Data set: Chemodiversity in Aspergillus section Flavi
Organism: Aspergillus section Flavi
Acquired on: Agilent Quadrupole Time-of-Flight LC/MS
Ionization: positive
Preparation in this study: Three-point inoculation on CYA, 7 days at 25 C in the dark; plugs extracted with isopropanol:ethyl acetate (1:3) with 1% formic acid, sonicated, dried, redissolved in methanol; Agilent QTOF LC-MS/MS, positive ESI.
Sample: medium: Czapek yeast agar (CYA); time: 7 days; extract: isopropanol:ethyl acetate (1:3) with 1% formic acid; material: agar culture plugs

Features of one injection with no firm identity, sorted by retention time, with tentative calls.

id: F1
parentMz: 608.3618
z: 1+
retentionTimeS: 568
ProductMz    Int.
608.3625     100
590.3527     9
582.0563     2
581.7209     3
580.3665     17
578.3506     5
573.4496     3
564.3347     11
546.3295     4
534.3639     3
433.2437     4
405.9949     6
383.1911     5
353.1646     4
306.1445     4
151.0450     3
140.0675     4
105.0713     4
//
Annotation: C28H51N5NaO8+; most likely C28H51N5O8 as [M+Na]+. No structure assigned. This ion alone may not settle the call. Estimated probability 0.89.
Peak formulas, by exact mass: m/z 608.3625 C28H51N5NaO8+ precursor; m/z 590.3527 C28H49N5NaO7+ (loss of H2O); m/z 580.3665 C27H51N5NaO7+ (loss of CO); m/z 578.3506 C27H49N5NaO7+ (loss of CH2O); m/z 140.0675 C5H11NNaO2+

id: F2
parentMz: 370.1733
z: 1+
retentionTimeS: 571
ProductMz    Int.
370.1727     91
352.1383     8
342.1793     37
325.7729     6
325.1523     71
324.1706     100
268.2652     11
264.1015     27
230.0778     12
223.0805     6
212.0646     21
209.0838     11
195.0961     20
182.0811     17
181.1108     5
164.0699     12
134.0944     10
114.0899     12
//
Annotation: Ranked ion formulas (unconfirmed): C20H24N3O4+, score 0.28. Neutral losses: CO to 342.1793, CH3NO to 325.1523.

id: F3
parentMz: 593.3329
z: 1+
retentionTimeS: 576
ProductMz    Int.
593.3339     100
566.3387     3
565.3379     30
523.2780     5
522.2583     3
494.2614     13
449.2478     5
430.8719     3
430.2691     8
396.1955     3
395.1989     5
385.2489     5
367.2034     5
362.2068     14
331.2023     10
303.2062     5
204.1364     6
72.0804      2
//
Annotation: C33H45N4O6+; most likely C33H44N4O6 as [M+H]+. No structure assigned. Class: Carboxylic acids and derivatives. A better scan would help confirm this. Estimated probability 0.92.
Peak formulas, by exact mass: m/z 593.3339 C33H45N4O6+ precursor; m/z 565.3379 C32H45N4O5+ (loss of CO); m/z 523.2780 C30H39N2O6+ (loss of C3H6N2); m/z 522.2583 C29H36N3O6+ (loss of C4H9N); m/z 494.2614 C28H36N3O5+ (loss of C5H9NO); m/z 430.2691 C24H36N3O4+; m/z 385.2489 C23H33N2O3+; m/z 367.2034 C27H27O+; m/z 362.2068 C19H28N3O4+; m/z 331.2023 C19H27N2O3+; m/z 303.2062 C18H27N2O2+; m/z 204.1364 C11H16N4+•; m/z 72.0804 C4H10N+

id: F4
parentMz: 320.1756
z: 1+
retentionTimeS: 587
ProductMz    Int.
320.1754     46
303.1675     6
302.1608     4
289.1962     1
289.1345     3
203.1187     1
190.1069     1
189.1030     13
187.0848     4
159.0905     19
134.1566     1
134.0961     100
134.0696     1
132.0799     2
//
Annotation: Ion formula probably C20H22N3O+. Estimated probability 0.68.
Peak formulas, by exact mass: m/z 320.1754 C20H22N3O+ precursor; m/z 159.0905 C10H11N2+; m/z 134.0961 C9H12N+

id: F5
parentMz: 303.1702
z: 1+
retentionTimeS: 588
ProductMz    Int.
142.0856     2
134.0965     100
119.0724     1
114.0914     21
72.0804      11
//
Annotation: Ion formula probably C17H23N2O3+. Estimated probability 0.83.
Peak formulas, by exact mass: m/z 134.0965 C9H12N+; m/z 114.0914 C6H12NO+; m/z 72.0804 C4H10N+

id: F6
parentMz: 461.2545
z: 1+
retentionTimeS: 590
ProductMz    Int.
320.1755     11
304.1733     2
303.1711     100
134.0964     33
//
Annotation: Likely Aspergillamide E, CC(=O)NC(C(=O)N(C)C(Cc1ccccc1)C(=O)NC=Cc1c[nH]c2ccccc12)C(C)C or a close isomer (C27H32N4O3, [M+H]+). Class: Carboxylic acids and derivatives. Estimated probability 0.74.
Candidates for C27H32N4O3 [M+H]+, with the chance of each: Aspergillamide E, CC(=O)NC(C(=O)N(C)C(Cc1ccccc1)C(=O)NC=Cc1c[nH]c2ccccc12)C(C)C 0.74; none of these 0.26
Peak formulas, by exact mass: m/z 320.1755 C20H22N3O+; m/z 303.1711 C17H23N2O3+; m/z 134.0964 C9H12N+

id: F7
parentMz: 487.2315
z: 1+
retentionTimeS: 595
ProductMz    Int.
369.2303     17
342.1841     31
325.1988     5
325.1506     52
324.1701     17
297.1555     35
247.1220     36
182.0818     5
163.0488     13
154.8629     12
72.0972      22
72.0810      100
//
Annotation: [M+H]+ of C28H30N4O4; best candidate, uncertain: COc1ccc(NC(=O)c2ccc(-c3ccc(-c4noc(C)n4)cc3C)cc2)cc1OCCN(C)C. Estimated probability 0.64.
Candidates for C28H30N4O4 [M+H]+, with the chance of each: COc1ccc(NC(=O)c2ccc(-c3ccc(-c4noc(C)n4)cc3C)cc2)cc1OCCN(C)C 0.64; none of these 0.36
Peak formulas, by exact mass: m/z 369.2303 C26H29N2+; m/z 342.1841 C24H24NO+; m/z 324.1701 C19H22N3O2+; m/z 297.1555 C13H21N4O4+; m/z 247.1220 C17H15N2+; m/z 163.0488 C8H7N2O2+; m/z 72.0810 C4H10N+

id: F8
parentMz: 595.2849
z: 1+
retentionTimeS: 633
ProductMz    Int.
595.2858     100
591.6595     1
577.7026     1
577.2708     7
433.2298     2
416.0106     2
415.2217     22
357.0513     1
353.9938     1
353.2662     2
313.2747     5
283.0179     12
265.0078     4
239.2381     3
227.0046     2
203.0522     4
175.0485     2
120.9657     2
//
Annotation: Probably LPI 16:0, C25H49O12P, as [M+Na]+. Estimated probability 0.80.
Peak formulas, by exact mass: m/z 595.2858 C25H49NaO12P+ precursor; m/z 577.2708 C25H47NaO11P+ (loss of H2O); m/z 433.2298 C19H39NaO7P+; m/z 415.2217 C19H37NaO6P+; m/z 313.2747 C19H37O3+; m/z 283.0179 C6H13NaO9P+; m/z 265.0078 C6H11NaO8P+; m/z 203.0522 C6H12NaO6+; m/z 175.0485 C5H13NaO3P+

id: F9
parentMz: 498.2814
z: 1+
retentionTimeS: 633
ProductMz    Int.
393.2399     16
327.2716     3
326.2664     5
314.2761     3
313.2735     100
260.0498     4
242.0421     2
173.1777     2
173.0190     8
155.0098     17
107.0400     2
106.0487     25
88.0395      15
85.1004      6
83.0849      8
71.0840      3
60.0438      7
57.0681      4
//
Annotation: Probably LPS 16:0, C22H44NO9P, as [M+H]+. Estimated probability 0.76.
Peak formulas, by exact mass: m/z 393.2399 C19H38O6P+; m/z 326.2664 C19H36NO3+; m/z 313.2735 C19H37O3+; m/z 155.0098 C3H8O5P+; m/z 106.0487 C3H8NO3+; m/z 88.0395 C3H6NO2+; m/z 85.1004 C6H13+; m/z 83.0849 C6H11+; m/z 60.0438 C2H6NO+

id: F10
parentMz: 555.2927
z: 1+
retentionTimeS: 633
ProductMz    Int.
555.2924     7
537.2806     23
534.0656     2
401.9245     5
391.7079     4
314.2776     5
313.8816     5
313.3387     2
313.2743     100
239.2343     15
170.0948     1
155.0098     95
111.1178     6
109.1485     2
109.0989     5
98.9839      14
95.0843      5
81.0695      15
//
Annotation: Probably LPI 16:0, C25H49O12P, as [M+H-H2O]+. Estimated probability 0.80.
Peak formulas, by exact mass: m/z 555.2924 C25H48O11P+ precursor; m/z 537.2806 C25H46O10P+ (loss of H2O); m/z 313.2743 C19H37O3+; m/z 155.0098 C3H8O5P+; m/z 98.9839 H4O4P+; m/z 95.0843 C7H11+; m/z 81.0695 C6H9+

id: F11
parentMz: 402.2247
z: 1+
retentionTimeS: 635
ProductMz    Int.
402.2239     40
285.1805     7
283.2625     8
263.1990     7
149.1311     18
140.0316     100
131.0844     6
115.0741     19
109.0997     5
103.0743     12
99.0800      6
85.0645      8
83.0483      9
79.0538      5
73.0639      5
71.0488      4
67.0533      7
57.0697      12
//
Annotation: Ranked ion formulas (unconfirmed): C21H33NNaO5+, score 0.08. Small ions: 149.1311 C11H17+, 131.0844 C10H11+, 79.0538 C6H7+, 67.0533 C5H7+, 57.0697 C4H9+.

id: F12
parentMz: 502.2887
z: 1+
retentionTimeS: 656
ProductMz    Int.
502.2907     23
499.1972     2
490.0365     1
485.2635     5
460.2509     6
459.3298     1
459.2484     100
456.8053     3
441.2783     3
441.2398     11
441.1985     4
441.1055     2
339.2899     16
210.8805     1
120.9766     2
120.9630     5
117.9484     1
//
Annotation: A weak lead: LPE 18:1, C23H46NO7P, [M+Na]+. A better scan would help confirm this. Estimated probability 0.69.
Peak formulas, by exact mass: m/z 502.2907 C23H46NNaO7P+ precursor; m/z 485.2635 C23H43NaO7P+ (loss of NH3); m/z 459.2484 C21H41NaO7P+ (loss of C2H5N); m/z 339.2899 C21H39O3+

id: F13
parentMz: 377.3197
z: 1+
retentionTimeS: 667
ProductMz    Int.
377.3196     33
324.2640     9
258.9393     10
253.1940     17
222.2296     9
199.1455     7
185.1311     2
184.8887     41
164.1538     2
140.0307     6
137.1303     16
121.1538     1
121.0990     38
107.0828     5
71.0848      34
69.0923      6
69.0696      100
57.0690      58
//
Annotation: Ion formula probably C28H41+. A better scan would help confirm this. Estimated probability 0.73.
Candidates for C28H44O2 [M+H-2H2O]+, with the chance of each: 5,6-Epoxyergosterol, CC(C)C(C)C=CC(C)C1CCC2C3=CC4OC45CC(O)CCC5(C)C3CCC21C 0.19; CC(C)C(C)C1OC1C(C)C1CCC2C3=CC=C4CC(O)CCC4(C)C3CCC21C 0.06; none of these 0.75
Peak formulas, by exact mass: m/z 377.3196 C28H41+ precursor; m/z 253.1940 C19H25+; m/z 71.0848 C5H11+; m/z 69.0696 C5H9+; m/z 57.0690 C4H9+

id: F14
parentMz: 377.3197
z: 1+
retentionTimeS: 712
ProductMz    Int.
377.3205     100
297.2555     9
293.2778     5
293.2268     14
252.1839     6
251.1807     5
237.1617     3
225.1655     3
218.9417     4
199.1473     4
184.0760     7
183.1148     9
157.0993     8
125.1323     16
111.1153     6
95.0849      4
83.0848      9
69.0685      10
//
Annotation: Small ions: 125.1323 C9H17+, 95.0849 C7H11+, 83.0848 C6H11+.

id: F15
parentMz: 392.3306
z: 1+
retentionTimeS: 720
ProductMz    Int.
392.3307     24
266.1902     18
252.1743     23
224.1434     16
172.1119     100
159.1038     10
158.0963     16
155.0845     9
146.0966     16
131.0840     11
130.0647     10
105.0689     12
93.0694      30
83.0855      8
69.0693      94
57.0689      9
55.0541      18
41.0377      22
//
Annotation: Ion formula probably C28H42N+. Estimated probability 0.56.
Candidates for C28H41N [M+H]+, with the chance of each: CC(C)C(C)C=CC(C)C1CCC2C3=C(CCC21C)C1(C)CCC(=N)C=C1C=C3 (in silico) 0.17; none of these 0.83
Peak formulas, by exact mass: m/z 392.3307 C28H42N+ precursor; m/z 266.1902 C19H24N+; m/z 252.1743 C18H22N+; m/z 224.1434 C16H18N+; m/z 172.1119 C12H14N+; m/z 159.1038 C11H13N+•; m/z 158.0963 C11H12N+; m/z 155.0845 C12H11+; m/z 146.0966 C10H12N+; m/z 130.0647 C9H8N+; m/z 105.0689 C8H9+; m/z 93.0694 C7H9+; m/z 83.0855 C6H11+; m/z 69.0693 C5H9+; m/z 57.0689 C4H9+; m/z 55.0541 C4H7+; m/z 41.0377 C3H5+

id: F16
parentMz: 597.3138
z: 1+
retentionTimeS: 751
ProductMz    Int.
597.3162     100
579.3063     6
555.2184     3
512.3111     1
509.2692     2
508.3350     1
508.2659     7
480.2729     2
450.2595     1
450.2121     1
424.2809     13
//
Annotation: Ion formula probably C33H45N2O8+. Estimated probability 0.59.
Candidates for C33H44N2O8 [M+H]+, with the chance of each: COC(=O)CNCC1=CC(=O)C2C(C1)C13C=C4N5CC6CC(C)CC5(CCC4(C)C4(COC(=O)C4)C1C(O)(OC3)C2C)O6 0.43; none of these 0.57
Peak formulas, by exact mass: m/z 597.3162 C33H45N2O8+ precursor; m/z 579.3063 C33H43N2O7+ (loss of H2O); m/z 508.2659 C30H38NO6+ (loss of C3H7NO2); m/z 480.2729 C29H38NO5+; m/z 450.2595 C25H38O7+•; m/z 450.2121 C23H32NO8+; m/z 424.2809 C24H40O6+•

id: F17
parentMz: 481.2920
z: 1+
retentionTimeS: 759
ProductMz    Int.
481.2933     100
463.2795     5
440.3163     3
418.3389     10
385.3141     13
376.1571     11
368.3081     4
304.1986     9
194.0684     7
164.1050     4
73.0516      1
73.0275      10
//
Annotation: Neutral losses: H2O to 463.2795. Small ions: 73.0275 C3H5O2+.

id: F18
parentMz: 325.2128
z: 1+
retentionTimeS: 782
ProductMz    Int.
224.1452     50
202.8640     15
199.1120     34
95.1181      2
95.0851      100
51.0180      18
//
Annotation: Ion formula probably C20H30NaO2+. Estimated probability 0.71.
Peak formulas, by exact mass: m/z 199.1120 C14H15O+; m/z 95.0851 C7H11+

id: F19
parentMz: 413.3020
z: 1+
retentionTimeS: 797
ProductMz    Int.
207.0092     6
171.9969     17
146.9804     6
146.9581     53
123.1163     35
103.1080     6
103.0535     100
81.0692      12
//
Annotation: Small ions: 123.1163 C9H15+, 103.0535 C8H7+, 81.0692 C6H9+.

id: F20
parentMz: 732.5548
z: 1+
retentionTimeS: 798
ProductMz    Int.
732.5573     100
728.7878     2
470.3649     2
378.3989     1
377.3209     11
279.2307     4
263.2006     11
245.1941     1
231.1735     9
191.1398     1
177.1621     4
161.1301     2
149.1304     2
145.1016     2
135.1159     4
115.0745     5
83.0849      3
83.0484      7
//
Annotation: Small ions: 145.1016 C11H13+, 135.1159 C10H15+, 83.0849 C6H11+.

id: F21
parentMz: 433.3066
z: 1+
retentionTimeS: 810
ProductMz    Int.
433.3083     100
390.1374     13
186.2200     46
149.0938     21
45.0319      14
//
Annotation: Ion formula C28H42NaO2+; adduct and structure open. This ion alone may not settle the call.

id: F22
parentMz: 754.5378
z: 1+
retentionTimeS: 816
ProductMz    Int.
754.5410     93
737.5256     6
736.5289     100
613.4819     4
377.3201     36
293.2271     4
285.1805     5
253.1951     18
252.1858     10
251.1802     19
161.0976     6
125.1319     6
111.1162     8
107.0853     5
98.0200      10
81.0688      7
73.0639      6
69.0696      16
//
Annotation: Neutral losses: H2O to 736.5289. Small ions: 125.1319 C9H17+, 111.1162 C8H15+, 81.0688 C6H9+, 69.0696 C5H9+.

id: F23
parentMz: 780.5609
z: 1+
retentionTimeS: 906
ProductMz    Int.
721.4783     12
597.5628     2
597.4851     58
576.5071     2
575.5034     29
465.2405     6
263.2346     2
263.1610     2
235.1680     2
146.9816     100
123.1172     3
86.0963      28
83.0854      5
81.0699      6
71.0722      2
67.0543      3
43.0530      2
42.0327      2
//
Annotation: Small ions: 86.0963 C5H12N+, 83.0854 C6H11+, 81.0699 C6H9+.

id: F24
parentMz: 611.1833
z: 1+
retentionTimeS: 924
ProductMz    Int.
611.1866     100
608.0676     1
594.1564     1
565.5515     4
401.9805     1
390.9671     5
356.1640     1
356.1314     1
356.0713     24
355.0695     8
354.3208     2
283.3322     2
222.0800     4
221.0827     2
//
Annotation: Likely siloxane background ion. A better scan would help confirm this. Estimated probability 0.93.

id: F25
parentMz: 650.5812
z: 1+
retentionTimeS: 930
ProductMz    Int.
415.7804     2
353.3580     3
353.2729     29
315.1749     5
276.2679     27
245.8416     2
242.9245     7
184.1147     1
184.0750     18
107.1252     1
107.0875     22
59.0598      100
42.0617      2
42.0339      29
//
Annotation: Small ions: 59.0598 C2H7N2+, 42.0339 C2H4N+.
